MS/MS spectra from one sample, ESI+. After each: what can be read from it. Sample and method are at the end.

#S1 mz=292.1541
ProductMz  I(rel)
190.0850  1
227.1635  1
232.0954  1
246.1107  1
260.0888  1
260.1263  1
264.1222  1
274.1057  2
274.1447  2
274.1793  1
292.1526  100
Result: Tentative composition C16H22NO4+. This spectrum alone may not be enough to confirm it. tR 187 s.

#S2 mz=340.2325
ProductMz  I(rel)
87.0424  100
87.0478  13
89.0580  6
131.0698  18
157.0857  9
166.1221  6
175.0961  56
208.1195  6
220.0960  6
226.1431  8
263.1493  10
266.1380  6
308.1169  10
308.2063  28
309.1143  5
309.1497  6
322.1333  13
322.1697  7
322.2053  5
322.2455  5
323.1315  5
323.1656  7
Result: Tentative composition C15H34NO7+. A better scan would help confirm this. tR 217 s.

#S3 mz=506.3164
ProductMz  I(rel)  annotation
67.0741  13
71.0497  12  C4H7O+
89.0590  86  C4H9O2+
101.0591  14  C5H9O2+
105.8910  13
130.0863  16  C6H12NO2+
133.0853  100  C6H13O3+
145.0861  20  C7H13O3+
148.0967  21  C6H14NO3+
158.0804  56  C7H12NO3+
177.1121  24  C8H17O4+
196.0219  16
214.0724  20
218.1015  68  C9H16NO5+
403.0379  14
425.7233  20
474.1852  55
488.1935  73
Result: Tentative composition C21H48NO12+. This ion alone may not settle the call. tR 211 s.

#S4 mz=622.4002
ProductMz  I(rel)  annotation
87.0435  6  C4H7O2+
89.0591  62  C4H9O2+
101.0593  12  C5H9O2+
107.0692  7  C4H11O3+
131.0699  5  C6H11O3+
133.0853  100  C6H13O3+
145.0851  13  C7H13O3+
177.1113  23  C8H17O4+
Result: Ion C27H60NO14+, likely [M+NH4]+ of C27H56O14; structure open. Likely class: Organooxygen compounds. tR 226 s.
Candidates for C27H56O14 [M+NH4]+, with the chance of each: COCCOCCOCCOCCOCCOCCOCCOCCOCCOCCOCCOCCOCCO (0.24); OCCOCCOCCOCCOCCOCCOCCCOCCOCCOCCOCCOCCOCCO (in silico) (0.04); CC(COCCOCCOCCOCCOCCOCCO)OCCOCCOCCOCCOCCOCCO (in silico) (0.03); CC(O)COCCOCCOCCOCCOCCOCCOCCOCCOCCOCCOCCOCCO (in silico) (0.03); other (0.66)

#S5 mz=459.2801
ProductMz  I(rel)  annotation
87.0437  7  C4H7O2+
89.0592  100  C4H9O2+
90.0624  5
107.0698  9  C4H11O3+
133.0855  79  C6H13O3+
134.0888  6
177.1116  12  C8H17O4+
Result: Tentatively decaethylene glycol, OCCOCCOCCOCCOCCOCCOCCOCCOCCOCCO (C20H42O11, [M+H]+). Likely class: Organooxygen compounds. tR 220 s.
Candidates for C20H42O11 [M+H]+, with the chance of each: decaethylene glycol, OCCOCCOCCOCCOCCOCCOCCOCCOCCOCCO (0.70); other (0.30)

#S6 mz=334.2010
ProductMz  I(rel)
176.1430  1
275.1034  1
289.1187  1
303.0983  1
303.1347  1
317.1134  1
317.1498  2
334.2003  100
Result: Tentative composition C19H28NO4+. A better scan would help confirm this. tR 188 s.

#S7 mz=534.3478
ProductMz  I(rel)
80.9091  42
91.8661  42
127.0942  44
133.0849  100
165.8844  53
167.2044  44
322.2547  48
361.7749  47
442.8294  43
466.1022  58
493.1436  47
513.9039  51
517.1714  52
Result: The ion is C23H52NO12+. A better scan would help confirm this. tR 211 s.

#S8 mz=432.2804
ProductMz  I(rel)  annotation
87.0436  4  C4H7O2+
89.0592  78  C4H9O2+ (piece *CCOCCO)
107.0696  7  C4H11O3+ (piece *OCCOCCO)
133.0854  100  C6H13O3+ (piece *CCOCCOCCO)
177.1116  22  C8H17O4+ (piece *CCOCCOCCOCCO)
415.2520  5  C18H39O10+
Result: Likely Nonaethylene glycol, OCCOCCOCCOCCOCCOCCOCCOCCOCCO (C18H38O10, [M+NH4]+). Likely class: Organooxygen compounds. tR 206 s.
Candidates for C18H38O10 [M+NH4]+, with the chance of each: Nonaethylene glycol, OCCOCCOCCOCCOCCOCCOCCOCCOCCO (0.88); other (0.12)

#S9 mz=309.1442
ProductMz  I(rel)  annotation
86.0960  23  C5H12N+
120.0804  12  C8H10N+
136.0751  4  C8H10NO+
179.0696  8  C10H11O3+
180.1014  15  C10H14NO2+
196.0963  28  C10H14NO3+
235.1084  5
249.0920  4
249.1239  6
259.1087  4
263.1417  4
264.1225  3  C14H18NO4+
267.1335  8  C13H19N2O4+
277.1187  14
277.1519  10
281.1149  4
291.0988  5
291.1346  13
291.1697  15
292.1169  5  C15H18NO5+
295.0931  4
309.1449  100  C15H21N2O5+ (precursor)
Result: The ion is C15H21N2O5+. A better scan would help confirm this. tR 214 s.

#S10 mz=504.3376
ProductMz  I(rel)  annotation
87.0435  5  C4H7O2+
89.0591  82  C4H9O2+
107.0697  7  C4H11O3+
133.0853  100  C6H13O3+
134.0887  5
177.1115  25  C8H17O4+
Result: Tentatively CCOCCOCCOCCOCCOCCOCCOCCOCCOCCOCCO (C22H46O11, [M+NH4]+). Likely class: Organooxygen compounds. tR 220 s.
Candidates for C22H46O11 [M+NH4]+, with the chance of each: CCOCCOCCOCCOCCOCCOCCOCCOCCOCCOCCO (0.64); OCCOCCOCCOCCOCCCCOCCOCCOCCOCCOCCO (0.03); other (0.33)

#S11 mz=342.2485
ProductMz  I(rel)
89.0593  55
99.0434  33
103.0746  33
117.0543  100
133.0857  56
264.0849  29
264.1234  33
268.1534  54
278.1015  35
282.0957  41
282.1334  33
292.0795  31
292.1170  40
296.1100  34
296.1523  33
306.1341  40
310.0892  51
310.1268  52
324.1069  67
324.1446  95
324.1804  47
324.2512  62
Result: Tentative composition C15H36NO7+. A better scan would help confirm this. tR 201 s.

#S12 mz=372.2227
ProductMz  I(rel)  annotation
89.0592  23  C4H9O2+ (piece *CCOCCO)
117.0541  100  C5H9O3+
118.0574  4
133.0854  28  C6H13O3+ (piece *CCOCCOCCO)
161.0804  12  C7H13O4+
177.1116  6  C8H17O4+ (piece *CCOCCOCCOCCO)
372.2194  6  C15H34NO9+ (precursor)
Result: Likely COC(=O)COCCOCCOCCOCCOCCOCCO (C15H30O9, [M+NH4]+). Likely class: Carboxylic acids and derivatives. tR 221 s.
Candidates for C15H30O9 [M+NH4]+, with the chance of each: COC(=O)COCCOCCOCCOCCOCCOCCO (0.73); O=C(O)CCOCCOCCOCCOCCOCCOCCO (0.05); other (0.22)

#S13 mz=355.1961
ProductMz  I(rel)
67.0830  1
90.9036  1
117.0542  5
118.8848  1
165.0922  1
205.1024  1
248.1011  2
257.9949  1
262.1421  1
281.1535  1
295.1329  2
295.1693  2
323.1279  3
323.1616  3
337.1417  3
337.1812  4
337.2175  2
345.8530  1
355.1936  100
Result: The ion is C15H31O9+. A better scan would help confirm this. tR 222 s.

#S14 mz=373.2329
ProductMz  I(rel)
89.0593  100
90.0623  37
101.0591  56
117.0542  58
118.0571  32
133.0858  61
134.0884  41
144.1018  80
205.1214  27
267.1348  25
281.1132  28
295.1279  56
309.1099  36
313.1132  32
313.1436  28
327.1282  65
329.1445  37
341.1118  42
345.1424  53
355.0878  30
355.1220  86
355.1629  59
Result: Tentative composition C18H33N2O6+. tR 195 s.

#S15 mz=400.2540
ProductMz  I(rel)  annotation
89.0592  22  C4H9O2+
117.0541  100  C5H9O3+
118.0576  5
133.0854  33  C6H13O3+
161.0803  16  C7H13O4+
177.1113  9  C8H17O4+
355.1954  9  C15H31O9+
Result: Ion C17H38NO9+, likely [M+NH4]+ of C17H34O9; structure open. Likely class: Carboxylic acids and derivatives. tR 221 s.
Candidates for C17H34O9 [M+NH4]+, with the chance of each: CCOCCOCCOCCOCCOCCOCCOCC(=O)OC (0.50); CCOC(=O)CCOCCOCCOCCOCCOCCOCCO (0.14); other (0.36)

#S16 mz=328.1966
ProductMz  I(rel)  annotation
89.0592  21  C4H9O2+ (piece *CCOCCO)
117.0541  100  C5H9O3+
133.0854  21  C6H13O3+ (piece *CCOCCOCCO)
161.0803  11  C7H13O4+
177.1116  6  C8H17O4+ (piece *CCOCCOCCOCCO)
311.1690  7  C13H27O8+
Result: Likely COC(=O)COCCOCCOCCOCCOCCO (C13H26O8, [M+NH4]+). Likely class: Carboxylic acids and derivatives. tR 202 s.
Candidates for C13H26O8 [M+NH4]+, with the chance of each: COC(=O)COCCOCCOCCOCCOCCO (0.73); other (0.27)

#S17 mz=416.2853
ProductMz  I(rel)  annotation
89.0592  73  C4H9O2+
90.0624  4
107.0697  6  C4H11O3+
133.0854  100  C6H13O3+
134.0886  8
177.1115  29  C8H17O4+
283.1742  4  C12H27O7+
327.1998  4  C14H31O8+
371.2261  17  C16H35O9+
372.2292  4
Result: Ion C18H42NO9+, likely [M+NH4]+ of C18H38O9; structure open. Likely class: Organooxygen compounds. tR 192 s.
Candidates for C18H38O9 [M+NH4]+, with the chance of each: 3,6,9,12,15,18,21,24-octaoxahexacosan-1-ol, CCOCCOCCOCCOCCOCCOCCOCCOCCO (0.41); other (0.59)

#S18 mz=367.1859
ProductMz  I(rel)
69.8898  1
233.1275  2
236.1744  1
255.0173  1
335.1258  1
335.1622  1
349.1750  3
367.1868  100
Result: Mass differences fit H2O to 349.1750. Formula candidates: C18H27N2O6+ (42% of fragment height). If right, neutral C18H26N2O6, [M+H]+. Under C18H27N2O6+: fragment formulas: 349.1750 C18H25N2O5+, 233.1275 C13H17N2O2+. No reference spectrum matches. tR 199 s.

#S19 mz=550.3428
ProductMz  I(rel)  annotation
87.0437  7  C4H7O2+
89.0592  64  C4H9O2+
101.0593  11  C5H9O2+
107.0700  5  C4H11O3+
133.0855  100  C6H13O3+
145.0854  16  C7H13O3+
177.1117  22  C8H17O4+
189.1116  4  C9H17O4+
Result: [M+NH4]+ of C23H48O13; a weak lead is OCCOCCOCCOCC(COCCOCCO)(COCCOCCO)COCCOCCO or something close to it. tR 217 s.

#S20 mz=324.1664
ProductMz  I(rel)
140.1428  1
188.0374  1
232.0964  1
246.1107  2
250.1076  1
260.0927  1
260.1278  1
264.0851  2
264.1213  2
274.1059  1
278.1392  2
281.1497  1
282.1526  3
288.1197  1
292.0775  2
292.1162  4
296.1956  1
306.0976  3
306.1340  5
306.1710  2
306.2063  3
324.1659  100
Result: Likely metal adduct ion. tR 229 s.

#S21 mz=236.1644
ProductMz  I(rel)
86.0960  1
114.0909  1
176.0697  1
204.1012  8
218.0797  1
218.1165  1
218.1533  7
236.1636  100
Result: Tentative composition C14H22NO2+. tR 200 s.

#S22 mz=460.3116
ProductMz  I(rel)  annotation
87.0434  4  C4H7O2+
89.0590  77  C4H9O2+
90.0623  4
107.0695  6  C4H11O3+
133.0851  100  C6H13O3+
134.0884  8
177.1112  28  C8H17O4+
415.2516  7  C18H39O10+
Result: Tentatively PEG-10EO, CCOCCOCCOCCOCCOCCOCCOCCOCCOCCO (C20H42O10, [M+NH4]+). Likely class: Organooxygen compounds. tR 208 s.
Candidates for C20H42O10 [M+NH4]+, with the chance of each: PEG-10EO, CCOCCOCCOCCOCCOCCOCCOCCOCCOCCO (0.55); other (0.45)

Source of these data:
Source given for the study: environmental samples
MS platform: LTQ Orbitrap Elite
Study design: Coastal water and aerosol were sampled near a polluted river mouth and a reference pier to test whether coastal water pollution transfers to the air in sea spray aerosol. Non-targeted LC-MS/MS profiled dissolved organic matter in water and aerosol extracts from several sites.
Run details: latitude and longitude as deposited: 32.54 N, 117.13 W; site: Border Field; method: LC-MS/MS positive mode, LTQ Orbitrap Elite; extract: PPL solid-phase extraction; setting: surf zone; material: seawater or river water
Study: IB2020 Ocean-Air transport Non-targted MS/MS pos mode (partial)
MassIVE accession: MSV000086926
